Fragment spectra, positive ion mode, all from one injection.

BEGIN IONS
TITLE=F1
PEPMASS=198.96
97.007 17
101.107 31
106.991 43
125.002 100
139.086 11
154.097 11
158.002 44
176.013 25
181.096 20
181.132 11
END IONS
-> No annotation. RT 0.6 min.

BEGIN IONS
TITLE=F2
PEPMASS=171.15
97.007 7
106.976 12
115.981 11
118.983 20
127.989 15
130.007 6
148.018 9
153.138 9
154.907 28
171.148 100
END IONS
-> Fragments with one fitting formula: 153.138 C9H17N2+. RT 0.7 min.

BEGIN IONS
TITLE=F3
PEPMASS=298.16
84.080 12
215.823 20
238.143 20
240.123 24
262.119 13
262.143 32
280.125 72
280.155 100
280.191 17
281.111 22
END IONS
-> Fragments with one fitting formula: 84.080 C5H10N+. RT 0.7 min.

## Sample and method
Source given for the study: environmental samples
Acquired on: Q Exactive
Preparation in this study: Soil water solid phase extraction (PPL), eluted with methanol; reverse phase C18 LC-MS/MS, Q Exactive, positive electrospray.
Material: soil dissolved organic matter
Extract: solid phase extraction (PPL), methanol
Setting: Amazon rain-forest soil
Method: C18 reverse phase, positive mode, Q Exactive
Data set: Soil DOM
Tags: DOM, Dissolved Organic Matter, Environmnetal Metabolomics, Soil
